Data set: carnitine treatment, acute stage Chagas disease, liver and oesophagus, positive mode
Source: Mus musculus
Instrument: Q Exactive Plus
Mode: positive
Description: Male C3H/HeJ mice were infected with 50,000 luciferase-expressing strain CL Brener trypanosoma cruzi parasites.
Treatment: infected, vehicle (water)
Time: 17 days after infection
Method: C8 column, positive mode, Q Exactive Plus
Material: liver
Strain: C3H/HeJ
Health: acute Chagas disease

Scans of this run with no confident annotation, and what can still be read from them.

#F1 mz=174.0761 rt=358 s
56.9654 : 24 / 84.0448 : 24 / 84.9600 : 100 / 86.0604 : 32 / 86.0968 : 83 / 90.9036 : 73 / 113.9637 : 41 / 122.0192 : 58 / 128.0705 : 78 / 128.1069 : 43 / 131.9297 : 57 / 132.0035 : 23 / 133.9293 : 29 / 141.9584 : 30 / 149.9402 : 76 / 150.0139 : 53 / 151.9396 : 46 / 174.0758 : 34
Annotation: Tentative composition C7H12NO4+. This scan alone may not settle the call. Much of the strong signal is not assigned to this ion.

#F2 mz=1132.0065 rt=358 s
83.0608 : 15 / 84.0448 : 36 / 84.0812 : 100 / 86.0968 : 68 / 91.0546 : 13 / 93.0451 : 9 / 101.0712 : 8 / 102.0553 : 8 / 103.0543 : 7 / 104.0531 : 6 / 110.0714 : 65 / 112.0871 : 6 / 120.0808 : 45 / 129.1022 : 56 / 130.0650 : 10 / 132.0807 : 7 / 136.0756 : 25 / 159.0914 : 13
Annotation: Fragments with one fitting formula: 159.0914 C10H11N2+, 132.0807 C9H10N+, 130.0650 C9H8N+, 120.0808 C8H10N+, 112.0871 C5H10N3+, 110.0714 C5H8N3+, 103.0543 C8H7+, 102.0553 C4H8NO2+, 101.0712 C4H9N2O+, 93.0451 C5H5N2+, 91.0546 C7H7+, 86.0968 C5H12N+, 84.0812 C5H10N+, 84.0448 C4H6NO+, 83.0608 C4H7N2+.

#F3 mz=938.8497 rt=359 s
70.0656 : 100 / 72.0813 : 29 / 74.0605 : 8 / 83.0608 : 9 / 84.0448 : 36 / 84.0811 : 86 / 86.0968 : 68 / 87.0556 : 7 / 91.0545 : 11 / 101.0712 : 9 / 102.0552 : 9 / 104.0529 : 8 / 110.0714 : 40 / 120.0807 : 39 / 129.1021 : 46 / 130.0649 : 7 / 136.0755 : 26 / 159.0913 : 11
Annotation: Fragments with one fitting formula: 159.0913 C10H11N2+, 130.0649 C9H8N+, 120.0807 C8H10N+, 110.0714 C5H8N3+, 102.0552 C4H8NO2+, 101.0712 C4H9N2O+, 91.0545 C7H7+, 87.0556 C3H7N2O+, 86.0968 C5H12N+, 84.0811 C5H10N+, 84.0448 C4H6NO+, 83.0608 C4H7N2+, 74.0605 C3H8NO+, 72.0813 C4H10N+, 70.0656 C4H8N+.

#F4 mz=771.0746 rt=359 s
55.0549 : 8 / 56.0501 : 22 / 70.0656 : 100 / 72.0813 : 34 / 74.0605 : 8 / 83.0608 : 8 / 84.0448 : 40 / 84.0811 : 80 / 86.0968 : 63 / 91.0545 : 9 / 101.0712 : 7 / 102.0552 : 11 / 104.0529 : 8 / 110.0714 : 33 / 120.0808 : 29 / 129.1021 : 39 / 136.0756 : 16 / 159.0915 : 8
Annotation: Fragments with one fitting formula: 159.0915 C10H11N2+, 120.0808 C8H10N+, 110.0714 C5H8N3+, 102.0552 C4H8NO2+, 101.0712 C4H9N2O+, 91.0545 C7H7+, 86.0968 C5H12N+, 84.0811 C5H10N+, 84.0448 C4H6NO+, 83.0608 C4H7N2+, 74.0605 C3H8NO+, 72.0813 C4H10N+, 70.0656 C4H8N+, 56.0501 C3H6N+, 55.0549 C4H7+.

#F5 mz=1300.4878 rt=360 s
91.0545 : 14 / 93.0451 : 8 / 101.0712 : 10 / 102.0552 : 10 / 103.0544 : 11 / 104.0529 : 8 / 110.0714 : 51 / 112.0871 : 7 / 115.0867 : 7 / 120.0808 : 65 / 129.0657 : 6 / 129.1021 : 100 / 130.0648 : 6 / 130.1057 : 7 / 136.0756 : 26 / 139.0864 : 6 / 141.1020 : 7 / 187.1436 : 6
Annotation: Fragments with one fitting formula: 130.0648 C9H8N+, 129.0657 C5H9N2O2+, 120.0808 C8H10N+, 115.0867 C5H11N2O+, 112.0871 C5H10N3+, 110.0714 C5H8N3+, 103.0544 C8H7+, 102.0552 C4H8NO2+, 101.0712 C4H9N2O+, 93.0451 C5H5N2+, 91.0545 C7H7+.

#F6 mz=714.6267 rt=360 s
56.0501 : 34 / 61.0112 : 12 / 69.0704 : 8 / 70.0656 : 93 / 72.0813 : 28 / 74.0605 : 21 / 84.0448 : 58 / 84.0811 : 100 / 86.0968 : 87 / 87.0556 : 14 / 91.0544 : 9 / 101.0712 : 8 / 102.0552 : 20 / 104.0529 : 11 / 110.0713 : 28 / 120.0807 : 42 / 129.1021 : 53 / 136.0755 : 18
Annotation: Fragments with one fitting formula: 120.0807 C8H10N+, 110.0713 C5H8N3+, 102.0552 C4H8NO2+, 101.0712 C4H9N2O+, 91.0544 C7H7+, 87.0556 C3H7N2O+, 86.0968 C5H12N+, 84.0811 C5H10N+, 84.0448 C4H6NO+, 74.0605 C3H8NO+, 72.0813 C4H10N+, 70.0656 C4H8N+, 69.0704 C5H9+, 56.0501 C3H6N+.

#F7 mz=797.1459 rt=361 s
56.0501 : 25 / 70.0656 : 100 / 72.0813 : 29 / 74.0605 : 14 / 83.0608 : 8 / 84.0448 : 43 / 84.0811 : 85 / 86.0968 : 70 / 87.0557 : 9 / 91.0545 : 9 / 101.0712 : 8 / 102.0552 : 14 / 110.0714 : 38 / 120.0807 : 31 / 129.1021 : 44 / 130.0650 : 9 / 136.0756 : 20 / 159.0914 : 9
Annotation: Fragments with one fitting formula: 159.0914 C10H11N2+, 130.0650 C9H8N+, 120.0807 C8H10N+, 110.0714 C5H8N3+, 102.0552 C4H8NO2+, 101.0712 C4H9N2O+, 91.0545 C7H7+, 87.0557 C3H7N2O+, 86.0968 C5H12N+, 84.0811 C5H10N+, 84.0448 C4H6NO+, 83.0608 C4H7N2+, 74.0605 C3H8NO+, 72.0813 C4H10N+, 70.0656 C4H8N+, 56.0501 C3H6N+.

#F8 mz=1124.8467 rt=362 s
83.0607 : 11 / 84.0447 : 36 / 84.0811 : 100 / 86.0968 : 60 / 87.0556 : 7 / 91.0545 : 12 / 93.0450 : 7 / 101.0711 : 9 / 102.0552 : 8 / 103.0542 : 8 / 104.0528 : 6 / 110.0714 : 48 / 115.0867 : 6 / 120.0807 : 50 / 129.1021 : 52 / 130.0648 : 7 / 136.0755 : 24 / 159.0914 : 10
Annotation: Fragments with one fitting formula: 159.0914 C10H11N2+, 130.0648 C9H8N+, 120.0807 C8H10N+, 115.0867 C5H11N2O+, 110.0714 C5H8N3+, 103.0542 C8H7+, 102.0552 C4H8NO2+, 101.0711 C4H9N2O+, 93.0450 C5H5N2+, 91.0545 C7H7+, 87.0556 C3H7N2O+, 86.0968 C5H12N+, 84.0811 C5H10N+, 84.0447 C4H6NO+, 83.0607 C4H7N2+.

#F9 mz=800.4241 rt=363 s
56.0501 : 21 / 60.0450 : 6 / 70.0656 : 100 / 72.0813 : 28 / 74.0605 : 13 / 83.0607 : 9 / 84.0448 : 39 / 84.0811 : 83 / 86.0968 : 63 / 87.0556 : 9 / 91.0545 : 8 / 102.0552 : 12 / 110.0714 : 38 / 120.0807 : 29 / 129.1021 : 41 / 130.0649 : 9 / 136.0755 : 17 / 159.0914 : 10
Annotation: Fragments with one fitting formula: 159.0914 C10H11N2+, 130.0649 C9H8N+, 120.0807 C8H10N+, 110.0714 C5H8N3+, 102.0552 C4H8NO2+, 91.0545 C7H7+, 87.0556 C3H7N2O+, 86.0968 C5H12N+, 84.0811 C5H10N+, 84.0448 C4H6NO+, 83.0607 C4H7N2+, 74.0605 C3H8NO+, 72.0813 C4H10N+, 70.0656 C4H8N+, 60.0450 C2H6NO+, 56.0501 C3H6N+.

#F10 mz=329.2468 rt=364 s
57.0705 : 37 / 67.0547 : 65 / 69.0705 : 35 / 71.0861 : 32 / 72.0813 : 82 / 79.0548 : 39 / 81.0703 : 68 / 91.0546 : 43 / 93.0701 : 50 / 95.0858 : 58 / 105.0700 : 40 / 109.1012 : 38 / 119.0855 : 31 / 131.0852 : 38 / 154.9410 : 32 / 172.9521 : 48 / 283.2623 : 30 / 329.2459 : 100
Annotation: Fragments with one fitting formula: 131.0852 C10H11+, 119.0855 C9H11+, 109.1012 C8H13+, 105.0700 C8H9+, 95.0858 C7H11+, 93.0701 C7H9+, 91.0546 C7H7+, 81.0703 C6H9+, 79.0548 C6H7+, 72.0813 C4H10N+, 71.0861 C5H11+, 69.0705 C5H9+, 67.0547 C5H7+, 57.0705 C4H9+.

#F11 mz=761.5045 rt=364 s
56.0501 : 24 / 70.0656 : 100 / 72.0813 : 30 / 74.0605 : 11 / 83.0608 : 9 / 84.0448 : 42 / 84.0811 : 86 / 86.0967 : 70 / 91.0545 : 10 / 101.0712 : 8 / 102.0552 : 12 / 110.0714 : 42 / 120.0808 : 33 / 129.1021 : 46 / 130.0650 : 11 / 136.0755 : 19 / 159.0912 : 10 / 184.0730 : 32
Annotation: Fragments with one fitting formula: 159.0912 C10H11N2+, 130.0650 C9H8N+, 120.0808 C8H10N+, 110.0714 C5H8N3+, 102.0552 C4H8NO2+, 101.0712 C4H9N2O+, 91.0545 C7H7+, 86.0967 C5H12N+, 84.0811 C5H10N+, 84.0448 C4H6NO+, 83.0608 C4H7N2+, 74.0605 C3H8NO+, 72.0813 C4H10N+, 70.0656 C4H8N+, 56.0501 C3H6N+.

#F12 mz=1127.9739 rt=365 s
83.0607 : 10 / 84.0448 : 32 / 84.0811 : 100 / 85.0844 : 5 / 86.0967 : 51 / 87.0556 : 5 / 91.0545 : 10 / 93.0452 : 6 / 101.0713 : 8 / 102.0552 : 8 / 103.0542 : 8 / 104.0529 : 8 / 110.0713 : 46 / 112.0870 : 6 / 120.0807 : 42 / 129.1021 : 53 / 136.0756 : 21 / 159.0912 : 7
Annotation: Fragments with one fitting formula: 159.0912 C10H11N2+, 120.0807 C8H10N+, 112.0870 C5H10N3+, 110.0713 C5H8N3+, 103.0542 C8H7+, 102.0552 C4H8NO2+, 101.0713 C4H9N2O+, 93.0452 C5H5N2+, 91.0545 C7H7+, 87.0556 C3H7N2O+, 86.0967 C5H12N+, 84.0811 C5H10N+, 84.0448 C4H6NO+, 83.0607 C4H7N2+.

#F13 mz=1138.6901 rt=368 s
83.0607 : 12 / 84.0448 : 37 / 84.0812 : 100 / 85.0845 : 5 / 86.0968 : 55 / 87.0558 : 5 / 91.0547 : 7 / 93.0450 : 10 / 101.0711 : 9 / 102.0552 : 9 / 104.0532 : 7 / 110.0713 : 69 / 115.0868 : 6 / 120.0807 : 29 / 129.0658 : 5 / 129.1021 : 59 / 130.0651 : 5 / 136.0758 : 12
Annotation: Fragments with one fitting formula: 129.0658 C5H9N2O2+, 120.0807 C8H10N+, 115.0868 C5H11N2O+, 110.0713 C5H8N3+, 102.0552 C4H8NO2+, 101.0711 C4H9N2O+, 93.0450 C5H5N2+, 91.0547 C7H7+, 87.0558 C3H7N2O+, 86.0968 C5H12N+, 84.0812 C5H10N+, 84.0448 C4H6NO+, 83.0607 C4H7N2+.

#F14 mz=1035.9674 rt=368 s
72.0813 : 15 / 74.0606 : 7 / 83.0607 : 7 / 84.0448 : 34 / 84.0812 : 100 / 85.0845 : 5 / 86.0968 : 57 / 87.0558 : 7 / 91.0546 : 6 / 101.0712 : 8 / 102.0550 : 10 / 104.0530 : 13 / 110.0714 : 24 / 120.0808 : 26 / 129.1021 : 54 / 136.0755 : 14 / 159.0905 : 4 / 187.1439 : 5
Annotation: Fragments with one fitting formula: 120.0808 C8H10N+, 110.0714 C5H8N3+, 102.0550 C4H8NO2+, 101.0712 C4H9N2O+, 91.0546 C7H7+, 87.0558 C3H7N2O+, 86.0968 C5H12N+, 84.0812 C5H10N+, 84.0448 C4H6NO+, 83.0607 C4H7N2+, 74.0606 C3H8NO+, 72.0813 C4H10N+.

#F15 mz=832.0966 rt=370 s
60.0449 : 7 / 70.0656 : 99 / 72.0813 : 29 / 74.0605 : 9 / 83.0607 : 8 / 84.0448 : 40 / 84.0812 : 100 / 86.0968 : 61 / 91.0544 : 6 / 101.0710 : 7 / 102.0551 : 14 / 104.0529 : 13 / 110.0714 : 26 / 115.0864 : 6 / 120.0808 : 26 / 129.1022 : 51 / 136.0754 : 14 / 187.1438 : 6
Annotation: Fragments with one fitting formula: 120.0808 C8H10N+, 115.0864 C5H11N2O+, 110.0714 C5H8N3+, 102.0551 C4H8NO2+, 101.0710 C4H9N2O+, 91.0544 C7H7+, 86.0968 C5H12N+, 84.0812 C5H10N+, 84.0448 C4H6NO+, 83.0607 C4H7N2+, 74.0605 C3H8NO+, 72.0813 C4H10N+, 70.0656 C4H8N+, 60.0449 C2H6NO+.

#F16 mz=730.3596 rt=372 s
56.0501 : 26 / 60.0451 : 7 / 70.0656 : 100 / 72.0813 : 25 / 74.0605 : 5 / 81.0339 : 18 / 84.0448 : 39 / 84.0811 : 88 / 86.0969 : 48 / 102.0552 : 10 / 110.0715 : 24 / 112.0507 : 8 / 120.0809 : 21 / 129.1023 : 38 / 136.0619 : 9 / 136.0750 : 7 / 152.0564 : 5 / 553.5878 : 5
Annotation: Fragments with one fitting formula: 120.0809 C8H10N+, 112.0507 C4H6N3O+, 110.0715 C5H8N3+, 102.0552 C4H8NO2+, 86.0969 C5H12N+, 84.0811 C5H10N+, 84.0448 C4H6NO+, 81.0339 C5H5O+, 72.0813 C4H10N+, 70.0656 C4H8N+, 60.0451 C2H6NO+, 56.0501 C3H6N+.

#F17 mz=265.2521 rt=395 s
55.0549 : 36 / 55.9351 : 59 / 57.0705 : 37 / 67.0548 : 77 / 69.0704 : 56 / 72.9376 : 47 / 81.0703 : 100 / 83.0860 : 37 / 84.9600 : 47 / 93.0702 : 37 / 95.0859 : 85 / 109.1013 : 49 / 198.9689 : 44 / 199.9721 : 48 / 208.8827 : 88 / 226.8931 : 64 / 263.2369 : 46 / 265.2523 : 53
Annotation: Ion formula C18H33O+; adduct and structure open.

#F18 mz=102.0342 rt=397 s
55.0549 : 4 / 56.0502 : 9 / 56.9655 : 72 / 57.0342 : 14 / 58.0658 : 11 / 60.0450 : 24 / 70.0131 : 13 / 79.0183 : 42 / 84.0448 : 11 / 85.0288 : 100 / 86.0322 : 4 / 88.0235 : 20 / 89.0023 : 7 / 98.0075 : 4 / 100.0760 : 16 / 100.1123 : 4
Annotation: No confident match or formula.

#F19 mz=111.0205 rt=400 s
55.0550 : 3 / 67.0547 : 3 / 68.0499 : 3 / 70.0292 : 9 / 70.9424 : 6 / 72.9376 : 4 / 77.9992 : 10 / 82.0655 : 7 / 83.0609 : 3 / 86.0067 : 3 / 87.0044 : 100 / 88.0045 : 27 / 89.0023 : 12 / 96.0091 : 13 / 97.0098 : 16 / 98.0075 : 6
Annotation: Unassigned.

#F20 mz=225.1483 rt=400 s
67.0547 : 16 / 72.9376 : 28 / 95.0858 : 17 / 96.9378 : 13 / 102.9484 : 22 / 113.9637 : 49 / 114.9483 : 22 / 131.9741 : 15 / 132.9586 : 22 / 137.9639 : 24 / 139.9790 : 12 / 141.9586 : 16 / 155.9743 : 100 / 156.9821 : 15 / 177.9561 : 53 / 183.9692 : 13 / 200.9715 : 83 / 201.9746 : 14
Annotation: Tentative composition C13H21O3+. This scan alone may not settle the call. Much of the strong signal is not assigned to this ion.

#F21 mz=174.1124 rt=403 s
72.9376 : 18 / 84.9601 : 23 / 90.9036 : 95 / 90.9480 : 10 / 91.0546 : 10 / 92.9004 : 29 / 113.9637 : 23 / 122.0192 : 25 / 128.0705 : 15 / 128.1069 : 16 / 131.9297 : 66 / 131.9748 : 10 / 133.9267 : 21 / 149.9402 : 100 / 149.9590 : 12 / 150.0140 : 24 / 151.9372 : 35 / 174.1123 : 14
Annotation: Tentative composition C8H16NO3+. The call may need more than this one scan. Much of the strong signal is not assigned to this ion.

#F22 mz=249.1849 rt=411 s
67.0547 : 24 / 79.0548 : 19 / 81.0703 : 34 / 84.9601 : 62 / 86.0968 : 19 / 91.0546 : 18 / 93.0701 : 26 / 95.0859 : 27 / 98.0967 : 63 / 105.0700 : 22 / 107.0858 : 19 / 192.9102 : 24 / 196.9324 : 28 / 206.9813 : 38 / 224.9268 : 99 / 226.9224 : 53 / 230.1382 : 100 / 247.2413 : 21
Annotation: Fragments with one fitting formula: 107.0858 C8H11+, 105.0700 C8H9+, 98.0967 C6H12N+, 95.0859 C7H11+, 93.0701 C7H9+, 91.0546 C7H7+, 86.0968 C5H12N+, 81.0703 C6H9+, 79.0548 C6H7+, 67.0547 C5H7+.

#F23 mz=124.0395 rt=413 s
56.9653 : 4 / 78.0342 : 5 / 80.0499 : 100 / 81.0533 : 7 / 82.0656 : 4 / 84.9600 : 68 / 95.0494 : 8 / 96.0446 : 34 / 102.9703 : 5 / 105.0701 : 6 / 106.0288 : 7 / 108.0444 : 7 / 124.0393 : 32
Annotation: [M+H]+ of C6H5NO2; probably nicotinic acid, O=C(O)c1cccnc1 or a near isomer. Estimated probability 0.71.
Structure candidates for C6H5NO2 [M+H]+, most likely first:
  nicotinic acid, O=C(O)c1cccnc1: 44%
  something else: 56%
Peak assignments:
  124.0393: precursor
  106.0288: C6H4NO+ (loss of H2O)
  96.0446: C5H6NO+ (loss of CO)
  80.0499: C5H6N+ (loss of CO2)
  78.0342: C5H4N+ (loss of CH2O2)

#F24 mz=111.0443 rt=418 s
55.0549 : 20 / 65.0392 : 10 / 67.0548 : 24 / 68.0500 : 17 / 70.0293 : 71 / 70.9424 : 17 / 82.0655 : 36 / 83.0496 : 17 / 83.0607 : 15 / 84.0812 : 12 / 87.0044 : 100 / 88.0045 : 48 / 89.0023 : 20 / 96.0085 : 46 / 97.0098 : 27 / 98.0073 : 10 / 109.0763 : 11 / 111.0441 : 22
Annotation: Neutral losses: CO to 83.0496, CO2 to 67.0548, CH2O2 to 65.0392. Fragments with one fitting formula: 83.0496 C5H7O+, 70.0293 C3H4NO+, 67.0548 C5H7+, 65.0392 C5H5+, 55.0549 C4H7+.

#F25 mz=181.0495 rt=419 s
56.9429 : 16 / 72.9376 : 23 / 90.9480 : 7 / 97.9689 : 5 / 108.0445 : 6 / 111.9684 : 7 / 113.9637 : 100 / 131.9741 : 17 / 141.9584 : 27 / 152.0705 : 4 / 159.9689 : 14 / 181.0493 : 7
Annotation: Tentative composition C9H9O4+. The call may need more than this one scan. Much of the strong signal is not assigned to this ion.
